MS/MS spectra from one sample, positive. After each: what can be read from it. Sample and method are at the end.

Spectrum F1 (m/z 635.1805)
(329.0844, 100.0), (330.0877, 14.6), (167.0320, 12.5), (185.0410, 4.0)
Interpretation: Tentative composition C24H36NaO18+. Confidence 0.66. tR 24 s.
Annotated peaks: 167.0320 C6H8NaO4+

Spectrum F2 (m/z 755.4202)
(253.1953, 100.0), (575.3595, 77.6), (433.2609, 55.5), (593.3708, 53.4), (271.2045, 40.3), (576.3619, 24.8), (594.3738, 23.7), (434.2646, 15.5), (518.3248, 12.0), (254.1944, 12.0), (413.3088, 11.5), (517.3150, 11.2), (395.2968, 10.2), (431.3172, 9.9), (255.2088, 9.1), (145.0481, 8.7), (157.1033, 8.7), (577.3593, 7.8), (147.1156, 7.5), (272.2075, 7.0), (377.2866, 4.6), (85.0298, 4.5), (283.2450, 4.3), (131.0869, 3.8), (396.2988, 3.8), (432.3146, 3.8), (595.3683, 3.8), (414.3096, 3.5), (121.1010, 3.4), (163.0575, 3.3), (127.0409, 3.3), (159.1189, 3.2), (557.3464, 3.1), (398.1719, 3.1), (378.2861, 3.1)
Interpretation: Tentatively CC1C2C(CC3C4CC=C5CC(OC6OC(CO)C(O)C(O)C6O)CCC5(C)C4CCC32C)OC12CCC(C)(COC1OC(CO)C(O)C(O)C1O)O2 or a related isomer (C39H62O14, [M+H]+). Class: Steroids and steroid derivatives. Confidence 0.51. tR 295 s.
Annotated peaks: 593.3708 C33H53O9+ loss of C6H10O5; 575.3595 C33H51O8+ loss of C6H12O6; 517.3150 C30H45O7+; 433.2609 C25H37O6+; 431.3172 C27H43O4+; 413.3088 C27H41O3+; 395.2968 C27H39O2+; 377.2866 C27H37O+; 283.2450 C21H31+; 271.2045 C19H27O+; 253.1953 C19H25+; 85.0298 C4H5O2+
Ranked candidates for C39H62O14 [M+H]+: 0.24 CC1C2C(CC3C4CC=C5CC(OC6OC(CO)C(O)C(O)C6O)CCC5(C)C4CCC32C)OC12CCC(C)(COC1OC(CO)C(O)C(O)C1O)O2; 0.09 C=C(CCC1(O)OC2CC3C4CC=C5CC(OC6OC(CO)C(O)C(O)C6O)CCC5(C)C4CCC3(C)C2C1C)COC1OC(CO)C(O)C(O)C1O (in silico); 0.67 not listed

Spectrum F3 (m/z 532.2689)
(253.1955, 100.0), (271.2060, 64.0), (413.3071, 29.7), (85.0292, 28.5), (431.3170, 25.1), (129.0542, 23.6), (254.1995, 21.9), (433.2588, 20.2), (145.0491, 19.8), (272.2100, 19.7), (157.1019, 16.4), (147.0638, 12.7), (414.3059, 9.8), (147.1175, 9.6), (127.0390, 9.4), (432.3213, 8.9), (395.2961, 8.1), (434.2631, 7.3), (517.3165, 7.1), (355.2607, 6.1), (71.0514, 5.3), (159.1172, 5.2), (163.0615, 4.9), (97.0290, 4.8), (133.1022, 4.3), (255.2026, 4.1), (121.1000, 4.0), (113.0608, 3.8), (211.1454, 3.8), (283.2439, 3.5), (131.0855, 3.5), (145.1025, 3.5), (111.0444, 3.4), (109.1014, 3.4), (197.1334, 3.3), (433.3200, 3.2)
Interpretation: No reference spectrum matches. Formula: undetermined. By mass alone: 159.1172 C12H15+, 157.1019 C12H13+, 147.1175 C11H15+, 85.0292 C4H5O2+. tR 298 s.

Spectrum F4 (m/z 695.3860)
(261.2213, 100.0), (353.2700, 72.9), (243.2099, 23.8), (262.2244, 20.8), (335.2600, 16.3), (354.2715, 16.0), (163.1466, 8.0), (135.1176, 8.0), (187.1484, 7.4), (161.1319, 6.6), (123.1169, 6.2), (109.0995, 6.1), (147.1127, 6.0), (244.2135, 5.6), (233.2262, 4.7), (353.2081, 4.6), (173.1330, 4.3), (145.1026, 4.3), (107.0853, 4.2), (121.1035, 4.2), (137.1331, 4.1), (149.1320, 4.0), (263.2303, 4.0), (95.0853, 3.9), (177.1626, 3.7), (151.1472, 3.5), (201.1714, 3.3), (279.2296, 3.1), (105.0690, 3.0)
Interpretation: Tentative composition C33H59O15+. Confidence 0.55. tR 337 s.
Annotated peaks: 353.2700 C21H37O4+; 335.2600 C21H35O3+; 261.2213 C18H29O+; 243.2099 C18H27+; 233.2262 C17H29+; 187.1484 C14H19+; 173.1330 C13H17+; 161.1319 C12H17+; 145.1026 C11H13+; 137.1331 C10H17+; 135.1176 C10H15+; 123.1169 C9H15+; 107.0853 C8H11+

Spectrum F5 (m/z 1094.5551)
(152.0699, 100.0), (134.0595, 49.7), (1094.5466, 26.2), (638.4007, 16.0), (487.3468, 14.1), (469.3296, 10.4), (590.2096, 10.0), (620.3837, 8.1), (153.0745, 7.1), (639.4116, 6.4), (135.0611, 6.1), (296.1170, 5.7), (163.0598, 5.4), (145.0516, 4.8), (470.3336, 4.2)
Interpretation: Tentatively avenacin A-1, CNc1ccccc1C(=O)OC1CC2(C)C(O)CC3(C)C4(C)CCC5C(C)(CO)C(OC6OCC(OC7OC(CO)C(O)C(O)C7O)C(O)C6OC6OC(CO)C(O)C(O)C6O)CCC5(C)C4CC4OC43C2CC1(C)C=O or a related isomer (C55H83NO21, [M+H]+). Class: Prenol lipids. Confidence 0.55. tR 348 s.
Annotated peaks: 1094.5466 C55H84NO21+ precursor; 469.3296 C30H45O4+; 163.0598 C6H11O5+; 152.0699 C8H10NO2+; 134.0595 C8H8NO+
Ranked candidates for C55H83NO21 [M+H]+: 0.55 avenacin A-1, CNc1ccccc1C(=O)OC1CC2(C)C(O)CC3(C)C4(C)CCC5C(C)(CO)C(OC6OCC(OC7OC(CO)C(O)C(O)C7O)C(O)C6OC6OC(CO)C(O)C(O)C6O)CCC5(C)C4CC4OC43C2CC1(C)C=O; 0.11 CNc1ccccc1C(=O)OC1CC2(C)CCC3(C)C4(C)CCC5C(C)(CO)C(OC6OCC(OC7OC(CO)C(O)C(O)C7O)C(O)C6OC6OC(CO)C(O)C(O)C6O)CCC5(C)C4CC4OC43C2(O)CC1(C)C=O; 0.10 CNc1ccc(C(=O)OC2CC3(C)CCC4(C)C5(C)CCC6C(C)(CO)C(OC7OCC(OC8OC(CO)C(O)C(O)C8O)C(O)C7OC7OC(CO)C(O)C(O)C7O)CCC6(C)C5CC5OC54C3(O)CC2(C)C=O)cc1; 0.24 not listed

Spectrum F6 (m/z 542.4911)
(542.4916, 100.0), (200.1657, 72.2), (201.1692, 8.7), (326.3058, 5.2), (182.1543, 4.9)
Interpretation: Tentative composition C31H64N3O4+. Confidence 0.58. tR 450 s.
Annotated peaks: 542.4916 C31H64N3O4+ precursor; 326.3058 C20H40NO2+; 200.1657 C11H22NO2+; 182.1543 C11H20NO+

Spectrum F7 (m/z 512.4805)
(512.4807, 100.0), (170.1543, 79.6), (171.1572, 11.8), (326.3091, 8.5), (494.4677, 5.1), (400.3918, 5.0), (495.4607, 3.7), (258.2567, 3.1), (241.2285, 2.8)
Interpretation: Tentative composition C30H62N3O3+. Confidence 0.67. tR 453 s.
Annotated peaks: 512.4807 C30H62N3O3+ precursor; 494.4677 C30H60N3O2+ loss of H2O; 326.3091 C20H40NO2+ loss of C10H22N2O; 170.1543 C10H20NO+

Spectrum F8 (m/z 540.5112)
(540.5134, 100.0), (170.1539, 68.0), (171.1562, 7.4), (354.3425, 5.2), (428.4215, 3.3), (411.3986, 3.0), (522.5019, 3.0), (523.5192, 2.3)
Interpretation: Tentative composition C32H66N3O3+. Confidence 0.61. tR 490 s.
Annotated peaks: 540.5134 C32H66N3O3+ precursor; 522.5019 C32H64N3O2+ loss of H2O; 428.4215 C25H54N3O2+ loss of C7H12O; 170.1539 C10H20NO+

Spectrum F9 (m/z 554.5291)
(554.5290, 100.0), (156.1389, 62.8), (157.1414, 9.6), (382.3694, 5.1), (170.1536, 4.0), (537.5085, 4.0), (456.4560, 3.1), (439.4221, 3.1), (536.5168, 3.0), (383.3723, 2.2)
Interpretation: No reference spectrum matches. Tentative formulas, best first: C38H68NO+, score 0.86. If right, neutral C38H67NO, [M+H]+. If C38H68NO+: assigned ions: 537.5085 C38H65O+, 536.5168 C38H66N+, 456.4560 C32H58N+, 170.1536 C10H20NO+, 156.1389 C9H18NO+. tR 517 s.

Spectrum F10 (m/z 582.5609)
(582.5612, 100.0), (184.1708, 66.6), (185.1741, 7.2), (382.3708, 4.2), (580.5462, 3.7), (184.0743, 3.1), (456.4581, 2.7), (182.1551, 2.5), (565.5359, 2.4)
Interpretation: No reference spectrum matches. Tentative formulas, best first: C40H72NO+, score 0.74; C35H72N3O3+, score 0.24. If C40H72NO+: assigned ions: 456.4581 C32H58N+, 184.1708 C11H22NO+. tR 547 s.

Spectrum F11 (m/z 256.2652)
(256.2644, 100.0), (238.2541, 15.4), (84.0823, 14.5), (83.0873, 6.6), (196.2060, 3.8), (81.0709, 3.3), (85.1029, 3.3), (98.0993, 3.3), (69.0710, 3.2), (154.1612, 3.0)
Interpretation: Tentative composition C16H34NO+. Confidence 0.78. tR 553 s.
Annotated peaks: 256.2644 C16H34NO+ precursor; 238.2541 C16H32N+ loss of H2O; 196.2060 C13H26N+ loss of C3H8O; 85.1029 C6H13+ loss of C10H21NO; 84.0823 C5H10N+ loss of C11H24O; 83.0873 C6H11+ loss of C10H23NO; 81.0709 C6H9+ loss of C10H25NO; 69.0710 C5H9+ loss of C11H25NO

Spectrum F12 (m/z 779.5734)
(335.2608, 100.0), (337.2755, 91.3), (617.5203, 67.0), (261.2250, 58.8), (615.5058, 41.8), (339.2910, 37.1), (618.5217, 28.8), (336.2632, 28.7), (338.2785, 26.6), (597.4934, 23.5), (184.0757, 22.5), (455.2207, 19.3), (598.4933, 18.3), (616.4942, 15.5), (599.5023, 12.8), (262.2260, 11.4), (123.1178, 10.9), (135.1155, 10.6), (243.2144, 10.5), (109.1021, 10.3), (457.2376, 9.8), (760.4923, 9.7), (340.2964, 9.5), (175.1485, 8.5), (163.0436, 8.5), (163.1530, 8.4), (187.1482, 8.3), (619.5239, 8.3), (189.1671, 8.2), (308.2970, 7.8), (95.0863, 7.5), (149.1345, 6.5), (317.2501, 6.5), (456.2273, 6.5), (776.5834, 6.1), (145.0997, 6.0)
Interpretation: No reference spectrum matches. Formula: undetermined. Losses from the precursor: C6H10O5 to 617.5203. By mass alone: 123.1178 C9H15+, 109.1021 C8H13+, 95.0863 C7H11+. tR 572 s.

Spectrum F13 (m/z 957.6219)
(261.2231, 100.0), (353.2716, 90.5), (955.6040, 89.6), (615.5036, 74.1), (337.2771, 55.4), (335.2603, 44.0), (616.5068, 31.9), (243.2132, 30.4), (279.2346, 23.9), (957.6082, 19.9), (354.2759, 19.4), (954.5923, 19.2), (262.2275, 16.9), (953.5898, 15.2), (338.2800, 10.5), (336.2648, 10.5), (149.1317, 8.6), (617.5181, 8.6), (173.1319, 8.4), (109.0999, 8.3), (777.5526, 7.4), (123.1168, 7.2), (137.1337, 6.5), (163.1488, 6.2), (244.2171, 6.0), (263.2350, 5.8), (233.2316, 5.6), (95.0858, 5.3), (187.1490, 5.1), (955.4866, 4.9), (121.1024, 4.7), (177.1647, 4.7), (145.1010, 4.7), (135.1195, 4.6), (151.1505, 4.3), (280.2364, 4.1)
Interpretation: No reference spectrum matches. Formula: undetermined. By mass alone: 163.1488 C12H19+, 137.1337 C10H17+, 95.0858 C7H11+. tR 574 s.

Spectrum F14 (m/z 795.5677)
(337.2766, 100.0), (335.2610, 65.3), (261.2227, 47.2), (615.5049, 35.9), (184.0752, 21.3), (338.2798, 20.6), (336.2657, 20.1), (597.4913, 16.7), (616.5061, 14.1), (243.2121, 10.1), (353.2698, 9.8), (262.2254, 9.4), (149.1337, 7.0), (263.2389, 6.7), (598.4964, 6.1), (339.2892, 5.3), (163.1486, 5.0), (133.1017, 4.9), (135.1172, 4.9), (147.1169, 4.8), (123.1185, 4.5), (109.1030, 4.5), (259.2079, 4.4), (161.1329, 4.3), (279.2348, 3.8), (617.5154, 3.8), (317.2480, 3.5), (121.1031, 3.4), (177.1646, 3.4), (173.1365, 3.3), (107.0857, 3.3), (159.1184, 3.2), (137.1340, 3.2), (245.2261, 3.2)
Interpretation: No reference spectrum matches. Formula: undetermined. Losses from the precursor: C6H12O6 to 615.5049. By mass alone: 163.1486 C12H19+, 149.1337 C11H17+. tR 579 s.

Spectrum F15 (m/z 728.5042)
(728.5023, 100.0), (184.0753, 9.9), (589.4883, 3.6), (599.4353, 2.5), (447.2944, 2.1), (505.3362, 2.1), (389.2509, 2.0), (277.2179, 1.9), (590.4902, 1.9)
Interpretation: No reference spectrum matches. Tentative formulas, best first: C50H66NO3+, score 0.11. tR 586 s.

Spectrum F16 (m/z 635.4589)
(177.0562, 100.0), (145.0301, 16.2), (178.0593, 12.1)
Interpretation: Tentatively COc1cc(C=CC(=O)OCCCCCCCCCCCCCCCCCCCCCCCC(=O)OCC(O)CO)ccc1O or a related isomer (C37H62O8, [M+H]+). Class: Cinnamic acids and derivatives. Confidence 0.52. tR 597 s.
Annotated peaks: 177.0562 C10H9O3+; 145.0301 C9H5O2+
Ranked candidates for C37H62O8 [M+H]+: 0.24 COc1cc(C=CC(=O)OCCCCCCCCCCCCCCCCCCCCCCCC(=O)OCC(O)CO)ccc1O; 0.03 COc1cc(C=CC(=O)OCC(O)COC(=O)CCCCCCCCCCCCCCCCCCCCCCCO)ccc1O (in silico); 0.73 not listed

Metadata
Source given for the study: food metagenome
Mass spectrometer: maXis
Extract: ethanol-water
Method: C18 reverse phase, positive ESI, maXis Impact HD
Material: food
Title: GFOP - Food - Plate1-26;28
Repository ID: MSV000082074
